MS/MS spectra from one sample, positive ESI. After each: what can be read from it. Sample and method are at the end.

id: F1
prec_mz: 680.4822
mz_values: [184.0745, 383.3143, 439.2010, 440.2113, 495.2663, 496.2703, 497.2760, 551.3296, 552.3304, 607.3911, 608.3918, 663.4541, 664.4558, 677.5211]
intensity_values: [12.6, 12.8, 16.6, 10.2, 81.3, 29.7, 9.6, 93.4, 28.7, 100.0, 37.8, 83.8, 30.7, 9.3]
label: [null, null, null, "C26H33O4P+•", "C30H40O4P+", null, null, "C34H48O4P+", null, "C38H56O4P+ (C4H11N lost)", null, "C42H64O4P+ (NH3 lost)", null, null]
Assignment: [M+NH4]+ of C42H63O4P, probably Tris(2,4-di-tert-butylphenyl)phosphate, CC(C)(C)c1ccc(OP(=O)(Oc2ccc(C(C)(C)C)cc2C(C)(C)C)Oc2ccc(C(C)(C)C)cc2C(C)(C)C)c(C(C)(C)C)c1. Class: Organic phosphoric acids and derivatives. It comes off at 11.8 min.
Ranked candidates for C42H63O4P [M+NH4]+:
Tris(2,4-di-tert-butylphenyl)phosphate, CC(C)(C)c1ccc(OP(=O)(Oc2ccc(C(C)(C)C)cc2C(C)(C)C)Oc2ccc(C(C)(C)C)cc2C(C)(C)C)c(C(C)(C)C)c1 0.82
other 0.18

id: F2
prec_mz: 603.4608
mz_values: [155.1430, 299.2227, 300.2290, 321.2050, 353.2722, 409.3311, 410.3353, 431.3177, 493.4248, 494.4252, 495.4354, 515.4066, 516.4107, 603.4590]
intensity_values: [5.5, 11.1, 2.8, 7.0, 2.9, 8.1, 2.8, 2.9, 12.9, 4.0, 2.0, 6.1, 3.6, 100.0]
label: ["C10H19O+", "C17H31O4+", null, null, null, null, null, null, null, null, null, "C31H56NaO4+ (C4H8O2 lost)", null, "C35H64NaO6+ (precursor)"]
Assignment: Best ion formula, uncertain: C35H64NaO6+. It comes off at 11.8 min.

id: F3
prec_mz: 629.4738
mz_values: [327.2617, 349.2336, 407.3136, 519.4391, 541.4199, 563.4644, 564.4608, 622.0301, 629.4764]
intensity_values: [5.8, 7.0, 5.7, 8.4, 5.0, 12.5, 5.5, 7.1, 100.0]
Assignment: Best ion formula, uncertain: C37H66NaO6+. A better scan would help confirm this. It comes off at 11.9 min.

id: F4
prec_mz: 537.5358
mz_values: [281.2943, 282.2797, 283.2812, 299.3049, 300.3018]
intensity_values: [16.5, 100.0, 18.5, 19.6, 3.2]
label: ["C18H37N2+", "C18H36NO+", null, "C18H39N2O+", null]
Assignment: [M+H]+ of C34H68N2O2; a weak lead is N-[2-(hexadecanoylamino)ethyl]hexadecanamide, CCCCCCCCCCCCCCCC(=O)NCCNC(=O)CCCCCCCCCCCCCCC or something close to it. Class: Fatty Acyls. It comes off at 12.0 min.
Ranked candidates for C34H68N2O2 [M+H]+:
N-[2-(hexadecanoylamino)ethyl]hexadecanamide, CCCCCCCCCCCCCCCC(=O)NCCNC(=O)CCCCCCCCCCCCCCC 0.68
other 0.32

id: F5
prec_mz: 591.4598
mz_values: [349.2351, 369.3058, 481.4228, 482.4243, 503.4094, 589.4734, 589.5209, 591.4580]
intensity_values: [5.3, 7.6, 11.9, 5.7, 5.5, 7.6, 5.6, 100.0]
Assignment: Best ion formula, uncertain: C34H64NaO6+. It comes off at 12.1 min.

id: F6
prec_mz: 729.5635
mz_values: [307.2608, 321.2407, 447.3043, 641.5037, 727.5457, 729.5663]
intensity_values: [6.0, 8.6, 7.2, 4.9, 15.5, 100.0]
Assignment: Best ion formula, uncertain: C43H78NaO7+. A better scan would help confirm this. It comes off at 12.2 min.

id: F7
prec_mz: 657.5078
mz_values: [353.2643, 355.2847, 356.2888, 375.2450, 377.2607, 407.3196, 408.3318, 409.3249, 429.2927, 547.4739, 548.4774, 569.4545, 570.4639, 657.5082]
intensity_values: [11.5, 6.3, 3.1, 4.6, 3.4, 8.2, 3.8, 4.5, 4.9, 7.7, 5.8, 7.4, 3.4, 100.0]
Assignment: The ion is C39H70NaO6+. A better scan would help confirm this. It comes off at 12.5 min.

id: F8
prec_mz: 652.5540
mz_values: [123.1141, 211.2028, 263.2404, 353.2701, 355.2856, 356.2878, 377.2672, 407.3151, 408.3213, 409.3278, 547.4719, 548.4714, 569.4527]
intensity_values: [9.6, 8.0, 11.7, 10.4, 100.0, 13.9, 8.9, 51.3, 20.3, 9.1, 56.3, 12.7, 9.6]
label: [null, null, null, "C21H37O4+", "C21H39O4+", null, null, "C25H43O4+", null, null, "C35H63O4+", null, null]
Assignment: Best ion formula, uncertain: C39H74NO6+. It comes off at 12.5 min.

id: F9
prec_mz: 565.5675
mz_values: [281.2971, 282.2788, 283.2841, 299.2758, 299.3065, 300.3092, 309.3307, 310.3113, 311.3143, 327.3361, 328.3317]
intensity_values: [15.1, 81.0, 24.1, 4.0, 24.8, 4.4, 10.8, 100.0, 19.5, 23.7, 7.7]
label: [null, "C18H36NO+", null, null, "C18H39N2O+", null, null, "C20H40NO+", null, "C20H43N2O+", null]
Assignment: Likely N-[2-(hexadecanoylamino)ethyl]octadecanamide, CCCCCCCCCCCCCCCCCC(=O)NCCNC(=O)CCCCCCCCCCCCCCC or a close isomer (C36H72N2O2, [M+H]+). Class: Fatty Acyls. It comes off at 13.1 min.
Ranked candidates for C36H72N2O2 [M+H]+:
N-[2-(hexadecanoylamino)ethyl]octadecanamide, CCCCCCCCCCCCCCCCCC(=O)NCCNC(=O)CCCCCCCCCCCCCCC 0.73
other 0.27

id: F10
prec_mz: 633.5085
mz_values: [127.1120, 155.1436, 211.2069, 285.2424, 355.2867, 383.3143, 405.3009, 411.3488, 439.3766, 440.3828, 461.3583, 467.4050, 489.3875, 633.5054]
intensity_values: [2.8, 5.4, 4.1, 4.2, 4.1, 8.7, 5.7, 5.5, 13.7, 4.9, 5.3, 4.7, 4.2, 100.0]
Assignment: Best ion formula, uncertain: C37H70NaO6+. It comes off at 13.1 min.

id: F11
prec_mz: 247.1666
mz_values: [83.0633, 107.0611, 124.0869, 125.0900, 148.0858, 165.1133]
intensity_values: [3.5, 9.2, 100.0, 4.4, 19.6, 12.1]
label: [null, "C6H7N2+", "C6H10N3+", null, null, "C8H13N4+ (C4H6N2 lost)"]
Assignment: Best ion formula, uncertain: C12H19N6+. It comes off at 13.2 min.

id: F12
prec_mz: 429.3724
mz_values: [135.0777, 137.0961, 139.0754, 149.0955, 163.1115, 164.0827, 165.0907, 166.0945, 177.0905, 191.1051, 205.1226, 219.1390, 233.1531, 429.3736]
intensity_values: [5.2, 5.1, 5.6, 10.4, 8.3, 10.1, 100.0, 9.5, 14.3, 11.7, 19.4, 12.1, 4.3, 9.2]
label: [null, "C9H13O+", "C8H11O2+", "C10H13O+", "C11H15O+", "C10H12O2+•", "C10H13O2+", null, "C11H13O2+", null, "C13H17O2+", "C14H19O2+", "C15H21O2+", "C29H49O2+ (precursor)"]
Assignment: C29H49O2+; most likely C29H48O2 as [M+H]+. No structure assigned. Class: Prenol lipids. It comes off at 13.3 min.
Ranked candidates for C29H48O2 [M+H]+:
C=C(C)CCCC(C)CCCC(C)CCCC1(C)CCc2c(C)c(O)c(C)c(C)c2O1 0.30
C=C(C)C(CCC(C)CCCC(C)C)CCC1(C)CCc2c(C)c(O)c(C)c(C)c2O1 0.03
other 0.67

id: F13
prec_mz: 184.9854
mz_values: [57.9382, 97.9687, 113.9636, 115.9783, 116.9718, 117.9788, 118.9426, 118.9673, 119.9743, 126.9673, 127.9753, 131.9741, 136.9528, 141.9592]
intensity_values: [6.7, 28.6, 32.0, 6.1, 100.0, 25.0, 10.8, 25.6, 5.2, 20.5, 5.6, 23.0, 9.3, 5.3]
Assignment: Reads as inorganic or metal-containing ion. It comes off at 13.3 min.

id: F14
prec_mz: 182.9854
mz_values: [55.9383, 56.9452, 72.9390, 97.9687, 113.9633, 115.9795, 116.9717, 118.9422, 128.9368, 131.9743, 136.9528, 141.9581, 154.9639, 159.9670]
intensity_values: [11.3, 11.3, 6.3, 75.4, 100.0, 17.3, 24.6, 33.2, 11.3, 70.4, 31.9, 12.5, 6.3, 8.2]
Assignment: Reads as inorganic or metal-containing ion. It comes off at 13.4 min.

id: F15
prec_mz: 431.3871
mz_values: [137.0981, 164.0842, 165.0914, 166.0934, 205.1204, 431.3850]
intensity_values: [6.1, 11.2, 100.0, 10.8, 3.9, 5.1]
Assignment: Formula candidates: C29H51O2+ (44% of fragment height). It comes off at 13.6 min.

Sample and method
Source given for the study: food metagenome
Acquired on: maXis
Method: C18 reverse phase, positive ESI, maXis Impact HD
Extract: ethanol-water
Material: food
Data set: GFOP - Food - Plate1-26;28
Keywords: Food, Global FoodOmics, GFOP, Beverage
